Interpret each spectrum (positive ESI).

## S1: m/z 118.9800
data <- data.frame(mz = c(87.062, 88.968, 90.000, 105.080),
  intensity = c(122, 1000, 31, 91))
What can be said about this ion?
Reads as inorganic or metal-containing ion. This scan alone may not settle the call. tR 799 s.

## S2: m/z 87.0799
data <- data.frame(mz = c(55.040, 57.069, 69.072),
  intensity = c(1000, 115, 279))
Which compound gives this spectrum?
Composition C5H11O+; not identified further. This scan alone may not settle the call. Some main peaks are unassigned, so the spectrum may be mixed. tR 812 s.

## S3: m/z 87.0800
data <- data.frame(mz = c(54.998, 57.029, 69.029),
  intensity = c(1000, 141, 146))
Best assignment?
Composition C5H11O+; not identified further. This scan alone may not settle the call. Some main peaks are unassigned, so the spectrum may be mixed. tR 796 s.

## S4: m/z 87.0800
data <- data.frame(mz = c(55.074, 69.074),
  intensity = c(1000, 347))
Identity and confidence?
Composition C5H11O+; not identified further. This scan alone may not settle the call. Some main peaks are unassigned, so the spectrum may be mixed. tR 819 s.

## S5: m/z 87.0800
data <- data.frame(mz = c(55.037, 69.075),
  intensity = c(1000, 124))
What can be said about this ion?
Composition C5H11O+; not identified further. This scan alone may not settle the call. Some main peaks are unassigned, so the spectrum may be mixed. tR 794 s.

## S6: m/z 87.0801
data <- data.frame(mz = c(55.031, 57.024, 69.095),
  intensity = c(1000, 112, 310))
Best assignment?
Best ion formula, uncertain: C5H11O+. This scan alone may not settle the call. Some main peaks are unassigned, so the spectrum may be mixed. tR 822 s.

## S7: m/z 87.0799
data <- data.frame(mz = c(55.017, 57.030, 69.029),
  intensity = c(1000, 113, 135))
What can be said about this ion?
Composition C5H11O+; not identified further. This scan alone may not settle the call. Some main peaks are unassigned, so the spectrum may be mixed. tR 801 s.

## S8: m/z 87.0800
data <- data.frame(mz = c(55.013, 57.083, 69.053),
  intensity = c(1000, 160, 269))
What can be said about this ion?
Best ion formula, uncertain: C5H11O+. This scan alone may not settle the call. Some main peaks are unassigned, so the spectrum may be mixed. tR 815 s.

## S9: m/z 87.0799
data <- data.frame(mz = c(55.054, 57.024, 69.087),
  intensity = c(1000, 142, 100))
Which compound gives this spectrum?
Best ion formula, uncertain: C5H11O+. This scan alone may not settle the call. tR 793 s.
Possible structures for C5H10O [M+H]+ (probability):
- 2-Pentanone, CCCC(C)=O (27%)
- 3-Pentanone, CCC(=O)CC (7%)
- 2-methylbutanal, CCC(C)C=O (6%)
- none of these (60%)
Fragment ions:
- 55.054: C4H7+ (loss of CH4O)

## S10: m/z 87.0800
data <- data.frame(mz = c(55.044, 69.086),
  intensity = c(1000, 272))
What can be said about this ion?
Best ion formula, uncertain: C5H11O+. This scan alone may not settle the call. Some main peaks are unassigned, so the spectrum may be mixed. tR 817 s.

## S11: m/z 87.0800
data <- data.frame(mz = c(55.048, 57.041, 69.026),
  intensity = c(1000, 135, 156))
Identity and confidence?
Composition C5H11O+; not identified further. This scan alone may not settle the call. Some main peaks are unassigned, so the spectrum may be mixed. tR 798 s.

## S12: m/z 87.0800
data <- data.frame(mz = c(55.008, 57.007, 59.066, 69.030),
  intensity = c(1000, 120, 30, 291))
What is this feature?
Best ion formula, uncertain: C5H11O+. This scan alone may not settle the call. Some main peaks are unassigned, so the spectrum may be mixed. tR 816 s.

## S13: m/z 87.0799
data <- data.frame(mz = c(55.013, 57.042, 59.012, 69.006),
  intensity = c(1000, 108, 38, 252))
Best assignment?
Best ion formula, uncertain: C5H11O+. This scan alone may not settle the call. Some main peaks are unassigned, so the spectrum may be mixed. tR 809 s.

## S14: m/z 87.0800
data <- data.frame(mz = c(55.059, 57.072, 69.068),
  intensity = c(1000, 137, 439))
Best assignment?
C5H11O+; most likely C5H10O as [M+H]+. No structure assigned. Some main peaks are unassigned, so the spectrum may be mixed. tR 823 s.

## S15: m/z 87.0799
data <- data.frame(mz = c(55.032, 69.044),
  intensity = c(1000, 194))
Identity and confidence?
Best ion formula, uncertain: C5H11O+. This scan alone may not settle the call. Some main peaks are unassigned, so the spectrum may be mixed. tR 804 s.

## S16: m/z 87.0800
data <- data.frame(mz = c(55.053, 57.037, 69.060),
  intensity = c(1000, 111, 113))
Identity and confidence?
C5H11O+; most likely C5H10O as [M+H]+. No structure assigned. Likely class: Organooxygen compounds. This scan alone may not settle the call. tR 795 s.
Possible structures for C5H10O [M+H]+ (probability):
- Pentanal, CCCCC=O (6%)
- 2-Pentanone, CCCC(C)=O (5%)
- Isovaleraldehyde, CC(C)CC=O (4%)
- none of these (85%)
Fragment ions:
- 55.053: C4H7+ (loss of CH4O)

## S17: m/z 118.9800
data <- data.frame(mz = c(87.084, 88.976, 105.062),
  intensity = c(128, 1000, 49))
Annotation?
Reads as inorganic or metal-containing ion. This scan alone may not settle the call. tR 821 s.

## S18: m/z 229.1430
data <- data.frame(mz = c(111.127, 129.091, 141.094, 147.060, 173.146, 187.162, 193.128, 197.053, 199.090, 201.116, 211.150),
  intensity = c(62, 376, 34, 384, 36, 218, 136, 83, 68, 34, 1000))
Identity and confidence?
Best ion formula, uncertain: C12H21O4+. This scan alone may not settle the call. Some main peaks are unassigned, so the spectrum may be mixed. tR 823 s.

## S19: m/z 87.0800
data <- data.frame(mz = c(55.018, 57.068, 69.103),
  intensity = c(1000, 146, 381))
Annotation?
Best ion formula, uncertain: C5H11O+. This scan alone may not settle the call. Some main peaks are unassigned, so the spectrum may be mixed. tR 821 s.

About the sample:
Organism: Homo sapiens
Instrument: LTQ Orbitrap Velos (Thermo Scientific)
Study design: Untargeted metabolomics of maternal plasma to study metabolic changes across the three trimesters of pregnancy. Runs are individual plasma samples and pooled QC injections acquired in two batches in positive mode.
Sample: material: maternal plasma
Dataset: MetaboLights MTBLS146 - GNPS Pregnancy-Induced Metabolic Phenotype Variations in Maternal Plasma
Keywords: Homo sapiens
